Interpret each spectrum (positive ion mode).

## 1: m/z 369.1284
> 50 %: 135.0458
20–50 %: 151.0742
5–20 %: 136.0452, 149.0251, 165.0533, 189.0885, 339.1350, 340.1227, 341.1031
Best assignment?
Ion C21H21O6+, likely [M+H]+ of C21H20O6; structure open. tR 614 s.
Chance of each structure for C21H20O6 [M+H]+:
- Kaerophyllin, COc1ccc(C=C2C(=O)OCC2Cc2ccc3c(c2)OCO3)cc1OC (0.13)
- other (0.87)
Fragment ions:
- 135.0458 = C8H7O2+
- 149.0251 = C8H5O3+
- 151.0742 = C9H11O2+
- 165.0533 = C9H9O3+
- 341.1031 = C19H17O6+ (loss of C2H4)

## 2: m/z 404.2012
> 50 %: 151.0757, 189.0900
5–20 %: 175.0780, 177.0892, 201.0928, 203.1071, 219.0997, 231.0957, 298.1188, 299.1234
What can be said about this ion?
[M+NH4]+ of C22H26O6; probably eudesmin, COc1ccc(C2OCC3C(c4ccc(OC)c(OC)c4)OCC23)cc1OC or a near isomer. Likely class: Furanoid lignans. tR 722 s.
Chance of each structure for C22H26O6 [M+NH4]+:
- eudesmin, COc1ccc(C2OCC3C(c4ccc(OC)c(OC)c4)OCC23)cc1OC (0.46)
- COc1cccc(OC)c1C1OCC2C(c3c(OC)cccc3OC)OCC12 (0.04)
- other (0.50)
Fragment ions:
- 151.0757 = C9H11O2+
- 177.0892 = C11H13O2+
- 189.0900 = C12H13O2+
- 201.0928 = C13H13O2+
- 203.1071 = C13H15O2+
- 219.0997 = C13H15O3+ (loss of C9H15NO3)

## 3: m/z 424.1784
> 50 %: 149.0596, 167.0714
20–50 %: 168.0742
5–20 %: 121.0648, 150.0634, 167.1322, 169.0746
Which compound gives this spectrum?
Ion C17H30NO11+, likely [M+NH4]+ of C17H26O11; structure open. A better scan would help confirm this. tR 223 s.
Chance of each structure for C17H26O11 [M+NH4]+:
- 8-O-acetylharpagide, CC(=O)OC1(C)CC(O)C2(O)C=COC(OC3OC(CO)C(O)C(O)C3O)C12 (0.08)
- CC(=O)OC1(C)C(O)C(O)C2C=COC(OC3OC(CO)C(O)C(O)C3O)C21 (0.04)
- other (0.88)
Fragment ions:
- 121.0648 = C8H9O+
- 149.0596 = C9H9O2+
- 167.0714 = C9H11O3+

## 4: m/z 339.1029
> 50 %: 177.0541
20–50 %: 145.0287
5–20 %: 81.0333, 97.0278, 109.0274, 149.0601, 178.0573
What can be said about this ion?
Tentative composition C16H19O8+. Likely class: Cinnamic acids and derivatives. A better scan would help confirm this. tR 459 s.
Chance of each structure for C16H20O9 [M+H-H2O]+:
- HY-N2723, COc1cc(C=CC(=O)OCC2OC(O)C(O)C(O)C2O)ccc1O (0.16)
- Feruloyl Hexoside, COc1cc(C=CC(=O)OC2OC(CO)C(O)C(O)C2O)ccc1O (0.11)
- other (0.73)
Fragment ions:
- 81.0333 = C5H5O+
- 97.0278 = C5H5O2+
- 109.0274 = C6H5O2+
- 145.0287 = C9H5O2+ (loss of C7H14O6)
- 149.0601 = C9H9O2+ (loss of C7H10O6)
- 177.0541 = C10H9O3+ (loss of C6H10O5)

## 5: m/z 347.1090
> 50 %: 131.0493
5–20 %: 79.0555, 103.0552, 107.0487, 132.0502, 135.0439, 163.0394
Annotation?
Tentative composition C18H19O7+. A better scan would help confirm this. tR 384 s.
Fragment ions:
- 79.0555 = C6H7+
- 103.0552 = C8H7+
- 107.0487 = C7H7O+
- 131.0493 = C9H7O+
- 135.0439 = C8H7O2+
- 163.0394 = C9H7O3+ (loss of C9H12O4)

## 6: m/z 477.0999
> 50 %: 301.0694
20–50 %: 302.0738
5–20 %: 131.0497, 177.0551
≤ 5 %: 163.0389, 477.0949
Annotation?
Tentatively Chrysoeriol glucuronide, COc1cc(-c2cc(=O)c3c(O)cc(OC4OC(C(=O)O)C(O)C(O)C4O)cc3o2)ccc1O or a related isomer (C22H20O12, [M+H]+). Likely class: Flavonoids. A better scan would help confirm this. tR 415 s.
Chance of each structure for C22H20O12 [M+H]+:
- Chrysoeriol glucuronide, COc1cc(-c2cc(=O)c3c(O)cc(OC4OC(C(=O)O)C(O)C(O)C4O)cc3o2)ccc1O (0.24)
- Diosmetin 7-glucuronide, COc1ccc(-c2cc(=O)c3c(O)cc(OC4OC(C(=O)O)C(O)C(O)C4O)cc3o2)cc1O (0.15)
- other (0.61)
Fragment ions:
- 131.0497 = C9H7O+
- 163.0389 = C9H7O3+
- 177.0551 = C10H9O3+
- 301.0694 = C16H13O6+ (loss of C6H8O6)

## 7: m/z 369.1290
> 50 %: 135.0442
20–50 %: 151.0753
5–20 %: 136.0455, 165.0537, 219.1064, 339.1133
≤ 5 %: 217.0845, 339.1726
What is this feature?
Ion C21H21O6+, likely [M+H]+ of C21H20O6; structure open. tR 616 s.
Chance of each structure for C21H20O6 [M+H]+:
- Kaerophyllin, COc1ccc(C=C2C(=O)OCC2Cc2ccc3c(c2)OCO3)cc1OC (0.14)
- other (0.86)
Fragment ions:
- 135.0442 = C8H7O2+
- 151.0753 = C9H11O2+
- 165.0537 = C9H9O3+
- 217.0845 = C13H13O3+ (loss of C8H8O3)

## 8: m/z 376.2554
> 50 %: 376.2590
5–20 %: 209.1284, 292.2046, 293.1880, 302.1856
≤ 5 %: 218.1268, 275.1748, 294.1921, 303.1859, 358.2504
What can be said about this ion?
Tentative composition C21H34N3O3+. tR 771 s.
Chance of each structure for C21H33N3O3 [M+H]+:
- CC(C)(C)C(=O)Nc1cc(NC(=O)C(C)(C)C)cc(NC(=O)C(C)(C)C)c1 (0.43)
- CC(C)CC(=O)Nc1cc(NC(=O)C(C)(C)C)cc(NC(=O)C(C)(C)C)c1 (0.04)
- other (0.53)
Fragment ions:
- 209.1284 = C11H17N2O2+ (loss of C10H17NO)
- 218.1268 = C12H16N3O+ (loss of C9H18O2)
- 275.1748 = C16H23N2O2+ (loss of C5H11NO)
- 302.1856 = C17H24N3O2+ (loss of C4H10O)
- 358.2504 = C21H32N3O2+ (loss of H2O)
- 376.2590 = C21H34N3O3+ (precursor)

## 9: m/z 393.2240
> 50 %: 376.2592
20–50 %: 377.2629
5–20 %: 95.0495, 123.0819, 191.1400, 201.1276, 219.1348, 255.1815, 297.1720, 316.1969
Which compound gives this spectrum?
Tentative composition C22H33O6+. A better scan would help confirm this. Much of the strong signal is not assigned to this ion. tR 792 s.

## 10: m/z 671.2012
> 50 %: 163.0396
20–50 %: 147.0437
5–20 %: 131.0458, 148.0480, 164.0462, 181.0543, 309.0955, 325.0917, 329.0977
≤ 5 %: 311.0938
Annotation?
Tentative composition C33H35O15+. tR 484 s.
Fragment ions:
- 147.0437 = C9H7O2+
- 163.0396 = C9H7O3+
- 309.0955 = C15H17O7+
- 325.0917 = C15H17O8+
- 329.0977 = C25H13O+

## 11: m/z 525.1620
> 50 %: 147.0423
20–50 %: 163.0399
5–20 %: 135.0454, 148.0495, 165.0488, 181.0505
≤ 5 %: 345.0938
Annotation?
Tentative composition C24H29O13+. tR 292 s.
Fragment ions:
- 135.0454 = C8H7O2+
- 147.0423 = C9H7O2+
- 163.0399 = C9H7O3+
- 181.0505 = C9H9O4+
- 345.0938 = C18H17O7+ (loss of C6H12O6)

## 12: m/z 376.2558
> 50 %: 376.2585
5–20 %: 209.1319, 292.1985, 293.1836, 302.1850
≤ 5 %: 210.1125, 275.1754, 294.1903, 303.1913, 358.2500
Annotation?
[M+H]+ of C21H33N3O3, probably CC(C)(C)C(=O)Nc1cc(NC(=O)C(C)(C)C)cc(NC(=O)C(C)(C)C)c1. tR 769 s.
Chance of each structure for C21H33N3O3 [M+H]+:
- CC(C)(C)C(=O)Nc1cc(NC(=O)C(C)(C)C)cc(NC(=O)C(C)(C)C)c1 (0.75)
- other (0.25)
Fragment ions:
- 210.1125 = C11H16NO3+ (loss of C10H18N2)
- 275.1754 = C16H23N2O2+ (piece *c1cc(NC(=O)C(C)(C)C)cc(NC(=O)C(C)(C)C)c1)
- 292.1985 = C16H26N3O2+ (piece *Nc1cc(NC(=O)C(C)(C)C)cc(NC(=O)C(C)(C)C)c1)
- 293.1836 = C16H25N2O3+ (loss of C5H9N)
- 302.1850 = C17H24N3O2+ (loss of C4H10O)
- 358.2500 = C21H32N3O2+ (loss of H2O)
- 376.2585 = C21H34N3O3+ (precursor)

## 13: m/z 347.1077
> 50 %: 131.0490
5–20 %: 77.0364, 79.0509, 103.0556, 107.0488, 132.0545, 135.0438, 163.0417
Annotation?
Tentative composition C18H19O7+. A better scan would help confirm this. tR 383 s.
Fragment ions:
- 103.0556 = C8H7+
- 107.0488 = C7H7O+
- 131.0490 = C9H7O+
- 135.0438 = C8H7O2+

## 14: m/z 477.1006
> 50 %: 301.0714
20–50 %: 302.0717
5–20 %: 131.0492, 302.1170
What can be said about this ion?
Tentatively Chrysoeriol glucuronide, COc1cc(-c2cc(=O)c3c(O)cc(OC4OC(C(=O)O)C(O)C(O)C4O)cc3o2)ccc1O or a related isomer (C22H20O12, [M+H]+). Likely class: Flavonoids. A better scan would help confirm this. tR 415 s.
Chance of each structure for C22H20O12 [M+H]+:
- Chrysoeriol glucuronide, COc1cc(-c2cc(=O)c3c(O)cc(OC4OC(C(=O)O)C(O)C(O)C4O)cc3o2)ccc1O (0.24)
- Diosmetin 7-glucuronide, COc1ccc(-c2cc(=O)c3c(O)cc(OC4OC(C(=O)O)C(O)C(O)C4O)cc3o2)cc1O (0.15)
- other (0.61)
Fragment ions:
- 131.0492 = C9H7O+
- 301.0714 = C16H13O6+ (loss of C6H8O6)

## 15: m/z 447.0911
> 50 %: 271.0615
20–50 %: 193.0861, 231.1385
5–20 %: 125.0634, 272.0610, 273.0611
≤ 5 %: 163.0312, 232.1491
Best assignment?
[M+H]+ of C21H18O11; probably apigenin-7-O-glucuronide, O=C(O)C1OC(Oc2cc(O)c3c(=O)cc(-c4ccc(O)cc4)oc3c2)C(O)C(O)C1O or a near isomer. Likely class: Flavonoids. A better scan would help confirm this. tR 398 s.
Chance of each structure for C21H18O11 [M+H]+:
- apigenin-7-O-glucuronide, O=C(O)C1OC(Oc2cc(O)c3c(=O)cc(-c4ccc(O)cc4)oc3c2)C(O)C(O)C1O (0.16)
- baicalin, O=C(O)C1OC(Oc2cc3oc(-c4ccccc4)cc(=O)c3c(O)c2O)C(O)C(O)C1O (0.08)
- other (0.76)
Fragment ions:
- 193.0861 = C11H13O3+
- 271.0615 = C15H11O5+ (loss of C6H8O6)
- 273.0611 = C11H13O8+ (loss of C10H6O3)

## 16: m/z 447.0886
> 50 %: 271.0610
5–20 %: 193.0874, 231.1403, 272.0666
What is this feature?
[M+H]+ of C21H18O11; probably apigenin-7-O-glucuronide, O=C(O)C1OC(Oc2cc(O)c3c(=O)cc(-c4ccc(O)cc4)oc3c2)C(O)C(O)C1O or a near isomer. Likely class: Flavonoids. A better scan would help confirm this. tR 401 s.
Chance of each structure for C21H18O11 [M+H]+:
- apigenin-7-O-glucuronide, O=C(O)C1OC(Oc2cc(O)c3c(=O)cc(-c4ccc(O)cc4)oc3c2)C(O)C(O)C1O (0.16)
- baicalin, O=C(O)C1OC(Oc2cc3oc(-c4ccccc4)cc(=O)c3c(O)c2O)C(O)C(O)C1O (0.08)
- other (0.76)
Fragment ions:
- 193.0874 = C11H13O3+
- 271.0610 = C15H11O5+ (loss of C6H8O6)

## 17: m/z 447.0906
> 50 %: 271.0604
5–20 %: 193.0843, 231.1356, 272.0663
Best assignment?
[M+H]+ of C21H18O11; probably apigenin-7-O-glucuronide, O=C(O)C1OC(Oc2cc(O)c3c(=O)cc(-c4ccc(O)cc4)oc3c2)C(O)C(O)C1O or a near isomer. Likely class: Flavonoids. tR 400 s.
Chance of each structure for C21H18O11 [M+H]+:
- apigenin-7-O-glucuronide, O=C(O)C1OC(Oc2cc(O)c3c(=O)cc(-c4ccc(O)cc4)oc3c2)C(O)C(O)C1O (0.18)
- baicalin, O=C(O)C1OC(Oc2cc3oc(-c4ccccc4)cc(=O)c3c(O)c2O)C(O)C(O)C1O (0.08)
- other (0.74)
Fragment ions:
- 193.0843 = C11H13O3+
- 271.0604 = C15H11O5+ (loss of C6H8O6)

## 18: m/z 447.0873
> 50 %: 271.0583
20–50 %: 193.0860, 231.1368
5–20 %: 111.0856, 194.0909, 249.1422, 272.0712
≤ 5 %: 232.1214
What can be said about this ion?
[M+H]+ of C21H18O11; probably apigenin-7-O-glucuronide, O=C(O)C1OC(Oc2cc(O)c3c(=O)cc(-c4ccc(O)cc4)oc3c2)C(O)C(O)C1O or a near isomer. Likely class: Flavonoids. A better scan would help confirm this. tR 397 s.
Chance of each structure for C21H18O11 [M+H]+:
- apigenin-7-O-glucuronide, O=C(O)C1OC(Oc2cc(O)c3c(=O)cc(-c4ccc(O)cc4)oc3c2)C(O)C(O)C1O (0.16)
- baicalin, O=C(O)C1OC(Oc2cc3oc(-c4ccccc4)cc(=O)c3c(O)c2O)C(O)C(O)C1O (0.08)
- other (0.76)
Fragment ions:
- 193.0860 = C11H13O3+
- 271.0583 = C15H11O5+ (loss of C6H8O6)

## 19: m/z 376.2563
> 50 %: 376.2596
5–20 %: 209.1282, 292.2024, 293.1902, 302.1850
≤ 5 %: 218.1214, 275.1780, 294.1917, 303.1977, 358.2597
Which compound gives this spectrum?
Tentatively CC(C)(C)C(=O)Nc1cc(NC(=O)C(C)(C)C)cc(NC(=O)C(C)(C)C)c1 (C21H33N3O3, [M+H]+). A better scan would help confirm this. tR 769 s.
Chance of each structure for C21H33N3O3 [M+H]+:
- CC(C)(C)C(=O)Nc1cc(NC(=O)C(C)(C)C)cc(NC(=O)C(C)(C)C)c1 (0.56)
- other (0.44)
Fragment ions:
- 209.1282 = C11H17N2O2+ (loss of C10H17NO)
- 275.1780 = C16H23N2O2+ (loss of C5H11NO)
- 302.1850 = C17H24N3O2+ (loss of C4H10O)
- 303.1977 = C19H27O3+ (loss of C2H7N3)
- 376.2596 = C21H34N3O3+ (precursor)

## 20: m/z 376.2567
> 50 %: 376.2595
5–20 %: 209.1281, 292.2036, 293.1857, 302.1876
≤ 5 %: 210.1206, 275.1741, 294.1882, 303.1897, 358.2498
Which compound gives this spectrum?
Tentative composition C21H34N3O3+. tR 773 s.
Chance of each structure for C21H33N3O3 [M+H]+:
- CC(C)(C)C(=O)Nc1cc(NC(=O)C(C)(C)C)cc(NC(=O)C(C)(C)C)c1 (0.43)
- CC(C)CC(=O)Nc1cc(NC(=O)C(C)(C)C)cc(NC(=O)C(C)(C)C)c1 (0.04)
- other (0.53)
Fragment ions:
- 209.1281 = C11H17N2O2+ (loss of C10H17NO)
- 275.1741 = C16H23N2O2+ (loss of C5H11NO)
- 293.1857 = C16H25N2O3+ (loss of C5H9N)
- 302.1876 = C17H24N3O2+ (loss of C4H10O)
- 358.2498 = C21H32N3O2+ (loss of H2O)
- 376.2595 = C21H34N3O3+ (precursor)

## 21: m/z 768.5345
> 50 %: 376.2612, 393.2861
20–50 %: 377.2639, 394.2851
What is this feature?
Tentatively CC(C)(C)C(=O)Nc1cc(NC(=O)C(C)(C)C)cc(NC(=O)C(C)(C)C)c1 (C21H33N3O3, [2M+NH4]+). Another ion of the same compound would help confirm this. tR 770 s.

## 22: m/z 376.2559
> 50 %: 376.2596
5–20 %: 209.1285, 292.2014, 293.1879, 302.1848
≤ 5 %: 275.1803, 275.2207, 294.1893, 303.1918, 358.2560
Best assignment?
Tentative composition C21H34N3O3+. tR 770 s.
Chance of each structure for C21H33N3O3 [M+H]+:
- CC(C)(C)C(=O)Nc1cc(NC(=O)C(C)(C)C)cc(NC(=O)C(C)(C)C)c1 (0.43)
- CC(C)CC(=O)Nc1cc(NC(=O)C(C)(C)C)cc(NC(=O)C(C)(C)C)c1 (0.04)
- other (0.53)
Fragment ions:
- 209.1285 = C11H17N2O2+ (loss of C10H17NO)
- 292.2014 = C16H26N3O2+ (loss of C5H8O)
- 302.1848 = C17H24N3O2+ (loss of C4H10O)
- 303.1918 = C19H27O3+ (loss of C2H7N3)
- 376.2596 = C21H34N3O3+ (precursor)

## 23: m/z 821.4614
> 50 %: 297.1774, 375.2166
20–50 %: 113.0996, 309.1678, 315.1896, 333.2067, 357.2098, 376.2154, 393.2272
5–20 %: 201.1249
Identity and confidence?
Tentative composition C44H69O14+. tR 794 s.
Fragment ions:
- 201.1249 = C14H17O+
- 309.1678 = C17H25O5+
- 333.2067 = C20H29O4+
- 375.2166 = C22H31O5+
- 393.2272 = C22H33O6+

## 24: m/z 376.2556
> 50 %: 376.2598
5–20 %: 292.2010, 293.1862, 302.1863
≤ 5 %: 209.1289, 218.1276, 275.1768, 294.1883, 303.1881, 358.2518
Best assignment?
[M+H]+ of C21H33N3O3, probably CC(C)(C)C(=O)Nc1cc(NC(=O)C(C)(C)C)cc(NC(=O)C(C)(C)C)c1. tR 773 s.
Chance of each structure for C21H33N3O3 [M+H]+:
- CC(C)(C)C(=O)Nc1cc(NC(=O)C(C)(C)C)cc(NC(=O)C(C)(C)C)c1 (0.75)
- other (0.25)
Fragment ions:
- 209.1289 = C11H17N2O2+ (loss of C10H17NO)
- 218.1276 = C12H16N3O+ (loss of C9H18O2)
- 275.1768 = C16H23N2O2+ (piece *c1cc(NC(=O)C(C)(C)C)cc(NC(=O)C(C)(C)C)c1)
- 292.2010 = C16H26N3O2+ (piece *Nc1cc(NC(=O)C(C)(C)C)cc(NC(=O)C(C)(C)C)c1)
- 302.1863 = C17H24N3O2+ (loss of C4H10O)
- 358.2518 = C21H32N3O2+ (loss of H2O)
- 376.2598 = C21H34N3O3+ (precursor)

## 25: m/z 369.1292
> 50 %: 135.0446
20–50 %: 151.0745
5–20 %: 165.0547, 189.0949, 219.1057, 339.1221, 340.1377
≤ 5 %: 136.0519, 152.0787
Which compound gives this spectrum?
Ion C21H21O6+, likely [M+H]+ of C21H20O6; structure open. tR 615 s.
Chance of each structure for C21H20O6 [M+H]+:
- Kaerophyllin, COc1ccc(C=C2C(=O)OCC2Cc2ccc3c(c2)OCO3)cc1OC (0.14)
- other (0.86)
Fragment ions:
- 135.0446 = C8H7O2+
- 151.0745 = C9H11O2+
- 165.0547 = C9H9O3+
- 339.1221 = C20H19O5+ (loss of CH2O)

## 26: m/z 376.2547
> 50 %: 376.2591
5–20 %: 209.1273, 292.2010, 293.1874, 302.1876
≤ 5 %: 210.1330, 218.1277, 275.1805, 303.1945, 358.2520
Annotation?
[M+H]+ of C21H33N3O3, probably CC(C)(C)C(=O)Nc1cc(NC(=O)C(C)(C)C)cc(NC(=O)C(C)(C)C)c1. Likely class: Benzene and substituted derivatives. tR 774 s.
Chance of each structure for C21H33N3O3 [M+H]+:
- CC(C)(C)C(=O)Nc1cc(NC(=O)C(C)(C)C)cc(NC(=O)C(C)(C)C)c1 (0.75)
- other (0.25)
Fragment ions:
- 209.1273 = C11H17N2O2+ (loss of C10H17NO)
- 218.1277 = C12H16N3O+ (loss of C9H18O2)
- 292.2010 = C16H26N3O2+ (piece *Nc1cc(NC(=O)C(C)(C)C)cc(NC(=O)C(C)(C)C)c1)
- 302.1876 = C17H24N3O2+ (loss of C4H10O)
- 303.1945 = C19H27O3+ (loss of C2H7N3)
- 358.2520 = C21H32N3O2+ (loss of H2O)
- 376.2591 = C21H34N3O3+ (precursor)

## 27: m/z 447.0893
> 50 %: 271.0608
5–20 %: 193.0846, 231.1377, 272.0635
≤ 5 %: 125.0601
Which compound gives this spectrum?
[M+H]+ of C21H18O11; probably apigenin-7-O-glucuronide, O=C(O)C1OC(Oc2cc(O)c3c(=O)cc(-c4ccc(O)cc4)oc3c2)C(O)C(O)C1O or a near isomer. Likely class: Flavonoids. A better scan would help confirm this. tR 399 s.
Chance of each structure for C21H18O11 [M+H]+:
- apigenin-7-O-glucuronide, O=C(O)C1OC(Oc2cc(O)c3c(=O)cc(-c4ccc(O)cc4)oc3c2)C(O)C(O)C1O (0.16)
- baicalin, O=C(O)C1OC(Oc2cc3oc(-c4ccccc4)cc(=O)c3c(O)c2O)C(O)C(O)C1O (0.08)
- other (0.76)
Fragment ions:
- 125.0601 = C7H9O2+
- 193.0846 = C11H13O3+
- 271.0608 = C15H11O5+ (loss of C6H8O6)

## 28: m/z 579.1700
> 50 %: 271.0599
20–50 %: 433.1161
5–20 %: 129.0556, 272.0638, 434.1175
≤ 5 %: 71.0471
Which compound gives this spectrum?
Tentatively Isorhoifolin, CC1OC(OCC2OC(Oc3cc(O)c4c(=O)cc(-c5ccc(O)cc5)oc4c3)C(O)C(O)C2O)C(O)C(O)C1O or a related isomer (C27H30O14, [M+H]+). tR 373 s.
Chance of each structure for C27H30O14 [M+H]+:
- Isorhoifolin, CC1OC(OCC2OC(Oc3cc(O)c4c(=O)cc(-c5ccc(O)cc5)oc4c3)C(O)C(O)C2O)C(O)C(O)C1O (0.68)
- other (0.32)
Fragment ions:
- 129.0556 = C6H9O3+
- 271.0599 = C15H11O5+
- 433.1161 = C21H21O10+ (loss of C6H10O4)

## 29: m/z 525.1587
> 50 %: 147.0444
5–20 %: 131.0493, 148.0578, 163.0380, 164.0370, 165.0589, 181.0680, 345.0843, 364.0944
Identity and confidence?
Tentative composition C24H29O13+. A better scan would help confirm this. tR 291 s.
Fragment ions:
- 131.0493 = C9H7O+
- 147.0444 = C9H7O2+
- 163.0380 = C9H7O3+
- 345.0843 = C14H17O10+ (loss of C10H12O3)

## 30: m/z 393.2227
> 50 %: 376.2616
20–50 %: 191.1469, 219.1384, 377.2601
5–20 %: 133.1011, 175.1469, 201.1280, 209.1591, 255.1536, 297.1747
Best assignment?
Tentative composition C22H33O6+. A better scan would help confirm this. Much of the strong signal is not assigned to this ion. tR 793 s.

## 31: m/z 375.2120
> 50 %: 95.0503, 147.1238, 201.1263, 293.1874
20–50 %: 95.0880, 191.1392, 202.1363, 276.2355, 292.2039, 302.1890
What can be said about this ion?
[M+H-2H2O]+ of C22H34O7; probably Forskolin, C=CC1(C)CC(=O)C2(O)C(C)(O1)C(OC(C)=O)C(O)C1C(C)(C)CCC(O)C12C or a near isomer. A better scan would help confirm this. tR 791 s.
Chance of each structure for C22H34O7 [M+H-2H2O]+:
- Forskolin, C=CC1(C)CC(=O)C2(O)C(C)(O1)C(OC(C)=O)C(O)C1C(C)(C)CCC(O)C12C (0.14)
- Isoforskolin, C=CC1(C)CC(=O)C2(O)C(C)(O1)C(O)C(OC(C)=O)C1C(C)(C)CCC(O)C12C (0.04)
- other (0.82)
Fragment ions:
- 95.0503 = C6H7O+
- 201.1263 = C14H17O+ (loss of C8H14O4)
- 293.1874 = C21H25O+ (loss of CH6O4)

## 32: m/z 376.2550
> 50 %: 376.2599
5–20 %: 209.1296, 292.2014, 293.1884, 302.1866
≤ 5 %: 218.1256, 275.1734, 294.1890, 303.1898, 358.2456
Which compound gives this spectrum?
Tentative composition C21H34N3O3+. tR 773 s.
Chance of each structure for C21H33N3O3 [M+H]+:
- CC(C)(C)C(=O)Nc1cc(NC(=O)C(C)(C)C)cc(NC(=O)C(C)(C)C)c1 (0.43)
- CC(C)CC(=O)Nc1cc(NC(=O)C(C)(C)C)cc(NC(=O)C(C)(C)C)c1 (0.04)
- other (0.53)
Fragment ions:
- 209.1296 = C11H17N2O2+ (loss of C10H17NO)
- 275.1734 = C16H23N2O2+ (loss of C5H11NO)
- 292.2014 = C16H26N3O2+ (loss of C5H8O)
- 302.1866 = C17H24N3O2+ (loss of C4H10O)
- 358.2456 = C21H32N3O2+ (loss of H2O)
- 376.2599 = C21H34N3O3+ (precursor)

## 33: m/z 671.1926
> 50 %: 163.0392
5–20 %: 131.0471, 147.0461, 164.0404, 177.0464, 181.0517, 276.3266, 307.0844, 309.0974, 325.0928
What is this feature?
Tentative composition C33H35O15+. tR 484 s.
Fragment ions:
- 131.0471 = C9H7O+
- 163.0392 = C9H7O3+
- 309.0974 = C15H17O7+
- 325.0928 = C15H17O8+

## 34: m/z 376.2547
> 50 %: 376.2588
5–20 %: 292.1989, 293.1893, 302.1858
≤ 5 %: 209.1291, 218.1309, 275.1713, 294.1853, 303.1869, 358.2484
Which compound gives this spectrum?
[M+H]+ of C21H33N3O3, probably CC(C)(C)C(=O)Nc1cc(NC(=O)C(C)(C)C)cc(NC(=O)C(C)(C)C)c1. tR 774 s.
Chance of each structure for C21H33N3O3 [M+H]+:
- CC(C)(C)C(=O)Nc1cc(NC(=O)C(C)(C)C)cc(NC(=O)C(C)(C)C)c1 (0.75)
- other (0.25)
Fragment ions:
- 209.1291 = C11H17N2O2+ (loss of C10H17NO)
- 292.1989 = C16H26N3O2+ (piece *Nc1cc(NC(=O)C(C)(C)C)cc(NC(=O)C(C)(C)C)c1)
- 294.1853 = C20H24NO+ (loss of CH10N2O2)
- 302.1858 = C17H24N3O2+ (loss of C4H10O)
- 358.2484 = C21H32N3O2+ (loss of H2O)
- 376.2588 = C21H34N3O3+ (precursor)

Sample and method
Sample origin: Leucophyllum zygophyllum
Acquired on: micrOTOF-Q II
Sample metadata: setting: non-Australian; phylogenetic clade: o; material: leaf extract
Title: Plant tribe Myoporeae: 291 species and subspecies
